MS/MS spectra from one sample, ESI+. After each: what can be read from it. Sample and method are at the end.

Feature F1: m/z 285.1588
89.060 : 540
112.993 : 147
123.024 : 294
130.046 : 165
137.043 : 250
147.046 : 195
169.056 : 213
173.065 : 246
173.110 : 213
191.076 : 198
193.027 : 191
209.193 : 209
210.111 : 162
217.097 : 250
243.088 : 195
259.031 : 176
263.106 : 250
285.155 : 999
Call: By mass alone: 89.060 C4H9O2+. Possible markers: 89.060 (polyethylene glycol unit). Formula: undetermined. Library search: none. Eluted at 1.1 min.

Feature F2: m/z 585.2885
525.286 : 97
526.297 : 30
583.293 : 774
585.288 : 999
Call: Ion formula probably C24H50KO13+. Another ion of the same compound would help confirm this. Eluted at 1.1 min.

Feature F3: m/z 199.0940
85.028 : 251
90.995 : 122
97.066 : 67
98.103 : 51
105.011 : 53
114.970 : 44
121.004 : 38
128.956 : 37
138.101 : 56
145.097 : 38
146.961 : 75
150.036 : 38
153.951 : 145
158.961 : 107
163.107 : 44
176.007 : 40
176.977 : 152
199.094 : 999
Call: Ion formula probably C8H16NaO4+. Another ion of the same compound would help confirm this. Eluted at 1.2 min.

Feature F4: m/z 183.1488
78.975 : 33
81.069 : 52
90.948 : 28
95.084 : 47
97.968 : 132
113.964 : 93
115.976 : 37
117.980 : 50
131.975 : 173
141.959 : 259
149.985 : 46
156.138 : 999 <C9H18NO+ (HCN lost)>
159.049 : 34
159.946 : 30
159.969 : 432
166.047 : 47
177.981 : 75
183.148 : 396 <C10H19N2O+ (precursor)>
Call: Likely formula C10H18N2O ([M+H]+, ion C10H19N2O+). Eluted at 1.2 min.

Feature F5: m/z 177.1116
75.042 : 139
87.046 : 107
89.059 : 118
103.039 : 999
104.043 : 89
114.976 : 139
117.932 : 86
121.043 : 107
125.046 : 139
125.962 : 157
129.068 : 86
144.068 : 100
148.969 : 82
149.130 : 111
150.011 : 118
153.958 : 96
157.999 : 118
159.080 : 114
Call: Composition C8H17O4+; not identified further. This scan alone may not settle the call. Some main peaks are unassigned, so the spectrum may be mixed. Eluted at 1.2 min.

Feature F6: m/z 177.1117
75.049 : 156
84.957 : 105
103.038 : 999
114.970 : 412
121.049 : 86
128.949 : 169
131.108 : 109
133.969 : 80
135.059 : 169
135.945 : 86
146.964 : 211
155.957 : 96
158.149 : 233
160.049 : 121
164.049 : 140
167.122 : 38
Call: Ion formula probably C8H17O4+. May be an in-source fragment. Some main peaks are unassigned, so the spectrum may be mixed. Eluted at 1.2 min.

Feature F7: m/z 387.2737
158.119 : 33
178.120 : 105 <C9H17NNaO+>
205.130 : 999 <C10H18N2NaO+>
206.135 : 79
223.142 : 25
296.216 : 421
296.716 : 155
297.215 : 42
318.227 : 39
384.706 : 24
Call: Ion formula probably C20H36N4NaO2+. This scan alone may not settle the call. Eluted at 1.2 min.

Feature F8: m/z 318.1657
84.081 : 38 <C5H10N+>
89.060 : 472 <C4H9O2+>
91.075 : 36 <C4H11O2+>
102.067 : 105 <C3H8N3O+>
120.045 : 39 <C7H6NO+>
123.020 : 41
133.086 : 292 <C6H13O3+>
135.007 : 36
144.046 : 38
155.103 : 44
177.113 : 121
207.188 : 53
253.073 : 42
270.208 : 57
314.981 : 42
316.160 : 146
316.218 : 41
318.167 : 999 <C13H24N3O6+ (precursor)>
Call: Ion formula probably C13H24N3O6+. Eluted at 1.2 min.

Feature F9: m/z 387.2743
116.070 : 33
116.103 : 21
178.119 : 110
196.135 : 34
205.131 : 999 <C10H18N2NaO+>
206.133 : 116
223.147 : 34
296.215 : 343
296.718 : 102
Call: Ion formula probably C20H36N4NaO2+. This scan alone may not settle the call. Eluted at 1.3 min.

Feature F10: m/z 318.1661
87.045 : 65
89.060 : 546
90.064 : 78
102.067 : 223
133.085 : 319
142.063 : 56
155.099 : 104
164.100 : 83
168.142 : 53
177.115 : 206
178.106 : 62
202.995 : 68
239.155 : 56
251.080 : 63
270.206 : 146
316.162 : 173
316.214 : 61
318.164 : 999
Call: By mass alone: 89.060 C4H9O2+. Possible markers: 89.060 (polyethylene glycol unit). Formula: undetermined. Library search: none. Eluted at 1.3 min.

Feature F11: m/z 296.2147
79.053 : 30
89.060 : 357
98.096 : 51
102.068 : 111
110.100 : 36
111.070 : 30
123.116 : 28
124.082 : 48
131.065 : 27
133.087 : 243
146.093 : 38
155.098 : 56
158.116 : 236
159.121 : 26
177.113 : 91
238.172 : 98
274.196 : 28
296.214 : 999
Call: By mass alone: 89.060 C4H9O2+. Possible markers: 89.060 (polyethylene glycol unit). Formula: undetermined. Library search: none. Eluted at 1.3 min.

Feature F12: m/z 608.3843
87.045 : 73 <C4H7O2+>
89.060 : 711 <C4H9O2+ from *CCOCCO>
103.041 : 60
107.071 : 48 <C4H11O3+ from *OCCOCCO>
131.071 : 77 <C6H11O3+>
133.086 : 884 <C6H13O3+ from *CCOCCOCCO>
134.091 : 68
175.095 : 51 <C8H15O4+>
177.112 : 525 <C8H17O4+ from *CCOCCOCCOCCO>
221.137 : 119 <C10H21O5+ from *CCOCCOCCOCCOCCO>
265.164 : 64 <C12H25O6+ from *CCOCCOCCOCCOCCOCCO>
309.190 : 98 <C14H29O7+ from *CCOCCOCCOCCOCCOCCOCCO>
353.217 : 48
547.334 : 51
591.357 : 999 <C26H55O14+ (NH3 lost)>
592.362 : 171
593.359 : 61
608.383 : 701 <C26H58NO14+ (precursor)>
Call: [M+NH4]+ of C26H54O14, probably HO-PEG13-OH, OCCOCCOCCOCCOCCOCCOCCOCCOCCOCCOCCOCCOCCO. Eluted at 1.3 min.
Candidates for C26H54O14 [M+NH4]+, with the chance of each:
HO-PEG13-OH, OCCOCCOCCOCCOCCOCCOCCOCCOCCOCCOCCOCCOCCO: 86%
something else: 14%

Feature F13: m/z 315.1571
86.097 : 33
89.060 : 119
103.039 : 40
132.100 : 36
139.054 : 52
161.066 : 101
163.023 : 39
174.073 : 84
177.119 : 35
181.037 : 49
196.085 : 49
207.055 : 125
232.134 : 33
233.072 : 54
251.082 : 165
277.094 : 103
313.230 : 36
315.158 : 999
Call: By mass alone: 89.060 C4H9O2+, 86.097 C5H12N+. Possible markers: 89.060 (polyethylene glycol unit), 86.097 (leucine or isoleucine immonium). Formula: undetermined. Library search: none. Eluted at 1.3 min.

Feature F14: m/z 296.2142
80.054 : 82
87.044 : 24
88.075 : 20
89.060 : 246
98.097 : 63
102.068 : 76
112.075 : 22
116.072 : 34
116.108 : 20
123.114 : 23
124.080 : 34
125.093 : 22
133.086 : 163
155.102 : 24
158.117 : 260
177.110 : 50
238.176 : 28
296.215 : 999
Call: By mass alone: 89.060 C4H9O2+, 88.075 C4H10NO+, 87.044 C4H7O2+. Possible markers: 89.060 (polyethylene glycol unit). Formula: undetermined. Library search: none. Eluted at 1.3 min.

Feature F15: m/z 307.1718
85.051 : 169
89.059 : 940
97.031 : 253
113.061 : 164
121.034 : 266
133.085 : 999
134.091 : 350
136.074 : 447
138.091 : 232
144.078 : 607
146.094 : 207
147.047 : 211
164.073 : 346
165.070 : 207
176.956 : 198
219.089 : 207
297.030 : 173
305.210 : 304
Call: By mass alone: 89.059 C4H9O2+. Possible markers: 89.059 (polyethylene glycol unit). Formula: undetermined. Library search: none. Eluted at 1.3 min.

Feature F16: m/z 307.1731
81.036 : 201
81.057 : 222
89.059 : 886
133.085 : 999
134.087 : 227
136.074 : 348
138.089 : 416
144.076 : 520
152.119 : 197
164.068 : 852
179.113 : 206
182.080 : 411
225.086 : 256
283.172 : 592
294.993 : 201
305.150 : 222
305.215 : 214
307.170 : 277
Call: By mass alone: 133.085 C6H13O3+, 89.059 C4H9O2+. Possible markers: 133.085 (polyethylene glycol unit), 89.059 (polyethylene glycol unit). Formula: undetermined. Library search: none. Eluted at 1.3 min.

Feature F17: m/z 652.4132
87.043 : 82 <C4H7O2+>
89.061 : 999 <C4H9O2+>
90.062 : 77
133.085 : 568 <C6H13O3+>
134.088 : 80
177.111 : 372 <C8H17O4+>
178.115 : 113
219.119 : 65
257.175 : 72 <C14H25O4+>
265.163 : 89 <C12H25O6+>
283.173 : 90
327.204 : 100 <C17H29NO5+•>
432.738 : 80
591.356 : 175 <C26H55O14+ (C2H7NO lost)>
635.383 : 555 <C28H59O15+ (NH3 lost)>
636.385 : 214
649.313 : 73
652.411 : 685 <C28H62NO15+ (precursor)>
Call: [M+NH4]+ of C28H58O15; best candidate, uncertain: HO-PEG14-OH, OCCOCCOCCOCCOCCOCCOCCOCCOCCOCCOCCOCCOCCOCCO. This scan alone may not settle the call. Eluted at 1.3 min.
Candidates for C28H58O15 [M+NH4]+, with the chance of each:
HO-PEG14-OH, OCCOCCOCCOCCOCCOCCOCCOCCOCCOCCOCCOCCOCCOCCO: 63%
something else: 37%

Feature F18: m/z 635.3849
87.045 : 103 <C4H7O2+>
89.060 : 875 <C4H9O2+ from *CCOCCO>
103.037 : 151
107.069 : 65
133.085 : 999 <C6H13O3+ from *CCOCCOCCO>
175.095 : 87
177.111 : 307 <C8H17O4+ from *CCOCCOCCOCCO>
178.117 : 64
221.137 : 142
265.170 : 63
283.173 : 52
309.193 : 56
397.246 : 66
591.355 : 66
592.364 : 56
619.304 : 71
632.323 : 91
635.378 : 180 <C28H59O15+ (precursor)>
Call: [M+H]+ of C28H58O15, probably HO-PEG14-OH, OCCOCCOCCOCCOCCOCCOCCOCCOCCOCCOCCOCCOCCOCCO. Class: Organooxygen compounds. This scan alone may not settle the call. Eluted at 1.3 min.
Candidates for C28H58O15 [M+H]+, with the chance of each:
HO-PEG14-OH, OCCOCCOCCOCCOCCOCCOCCOCCOCCOCCOCCOCCOCCOCCO: 77%
COC(COCCO)COCC(COCC(COCC(COCC(COCC(COCCO)OC)OC)OC)OC)OC: 4%
something else: 19%

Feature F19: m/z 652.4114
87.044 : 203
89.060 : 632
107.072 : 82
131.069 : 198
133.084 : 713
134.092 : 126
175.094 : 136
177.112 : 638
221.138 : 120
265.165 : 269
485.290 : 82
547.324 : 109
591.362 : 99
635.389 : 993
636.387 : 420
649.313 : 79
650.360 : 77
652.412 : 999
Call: Composition C28H62NO15+; not identified further. This scan alone may not settle the call. Eluted at 1.3 min.

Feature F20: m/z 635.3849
87.045 : 73
89.059 : 999 <C4H9O2+ from *CCOCCO>
90.065 : 53
103.040 : 53 <C4H7O3+>
131.071 : 71
133.086 : 985 <C6H13O3+ from *CCOCCOCCO>
175.098 : 52
177.111 : 540 <C8H17O4+ from *CCOCCOCCOCCO>
191.093 : 51
219.126 : 73
221.137 : 146
309.188 : 52
326.314 : 46
547.337 : 54
591.354 : 167
619.315 : 77
632.333 : 163
635.390 : 262 <C28H59O15+ (precursor)>
Call: [M+H]+ of C28H58O15, probably HO-PEG14-OH, OCCOCCOCCOCCOCCOCCOCCOCCOCCOCCOCCOCCOCCOCCO. Class: Organooxygen compounds. This scan alone may not settle the call. Eluted at 1.3 min.
Candidates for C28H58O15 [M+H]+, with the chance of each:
HO-PEG14-OH, OCCOCCOCCOCCOCCOCCOCCOCCOCCOCCOCCOCCOCCOCCO: 79%
COC(COCCO)COCC(COCC(COCC(COCC(COCC(COCCO)OC)OC)OC)OC)OC: 4%
something else: 17%

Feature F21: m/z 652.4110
87.044 : 247 <C4H7O2+>
89.060 : 766 <C4H9O2+ from *CCOCCO>
103.041 : 102
133.086 : 852 <C6H13O3+ from *CCOCCOCCO>
177.112 : 436 <C8H17O4+ from *CCOCCOCCOCCO>
178.115 : 85
221.132 : 216 <C17H17+>
265.168 : 140
283.176 : 90
309.192 : 121 <C17H27NO4+•>
327.213 : 154
367.096 : 93
383.713 : 90
547.331 : 90 <C24H51O13+ from *OCCOCCOCCOCCOCCOCCOCCOCCOCCOCCOCCOCCO>
591.365 : 216
635.383 : 925 <C28H59O15+ (NH3 lost)>
636.390 : 249
652.409 : 999 <C28H62NO15+ (precursor)>
Call: [M+NH4]+ of C28H58O15, probably HO-PEG14-OH, OCCOCCOCCOCCOCCOCCOCCOCCOCCOCCOCCOCCOCCOCCO. Eluted at 1.4 min.
Candidates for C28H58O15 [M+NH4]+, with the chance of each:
HO-PEG14-OH, OCCOCCOCCOCCOCCOCCOCCOCCOCCOCCOCCOCCOCCOCCO: 79%
something else: 21%

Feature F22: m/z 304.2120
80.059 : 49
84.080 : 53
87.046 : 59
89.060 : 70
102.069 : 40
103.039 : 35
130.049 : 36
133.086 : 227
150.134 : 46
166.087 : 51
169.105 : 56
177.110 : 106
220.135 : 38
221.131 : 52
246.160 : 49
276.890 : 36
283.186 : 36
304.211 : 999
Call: By mass alone: 130.049 C5H8NO3+, 103.039 C4H7O3+, 89.060 C4H9O2+, 84.080 C5H10N+. Possible markers: 89.060 (polyethylene glycol unit), 84.080 (lysine or pipecolate immonium). Formula: undetermined. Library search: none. Eluted at 1.4 min.

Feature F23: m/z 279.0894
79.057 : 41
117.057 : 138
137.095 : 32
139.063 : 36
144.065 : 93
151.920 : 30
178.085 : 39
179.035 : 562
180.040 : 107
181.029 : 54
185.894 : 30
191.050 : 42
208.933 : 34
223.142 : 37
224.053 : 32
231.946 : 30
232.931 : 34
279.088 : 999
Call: Tentative formulas, best first: C12H12FN4O3+ 0.13. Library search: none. Eluted at 1.4 min.

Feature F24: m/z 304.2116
80.056 : 132
81.039 : 71
81.068 : 66
89.059 : 347 <C4H9O2+>
102.068 : 86
113.060 : 221 <C6H9O2+>
115.076 : 82 <C6H11O2+>
124.081 : 114
132.023 : 84
133.085 : 666 <C6H13O3+>
146.096 : 67 <C10H12N+>
156.136 : 93
177.110 : 225
188.096 : 80
197.803 : 82
246.172 : 115
263.904 : 131
304.211 : 999 <C15H30NO5+ (precursor)>
Call: Ion formula probably C15H30NO5+. Eluted at 1.4 min.

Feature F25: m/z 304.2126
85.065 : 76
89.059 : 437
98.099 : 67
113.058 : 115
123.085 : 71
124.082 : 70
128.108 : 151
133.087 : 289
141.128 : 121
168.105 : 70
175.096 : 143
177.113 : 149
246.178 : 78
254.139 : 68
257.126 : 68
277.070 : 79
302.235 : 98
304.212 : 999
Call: By mass alone: 89.059 C4H9O2+, 85.065 C5H9O+. Possible markers: 89.059 (polyethylene glycol unit). Formula: undetermined. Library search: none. Eluted at 1.4 min.

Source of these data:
Source: Homo sapiens
MS platform: maXis
Preparation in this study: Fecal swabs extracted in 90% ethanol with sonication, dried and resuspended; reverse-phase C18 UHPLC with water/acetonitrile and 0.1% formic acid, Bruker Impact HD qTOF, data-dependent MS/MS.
Study design: Human fecal swab extracts from a citizen-science cohort were profiled by untargeted LC-MS/MS to explore the stool metabolome. Samples were chosen to contrast antibiotic use history and the number of different plants eaten per week. Swab and solvent blanks were run alongside the samples.
Extract: 90% ethanol
Material: feces (swab extract)
Project: AMG 500 09202016
MassIVE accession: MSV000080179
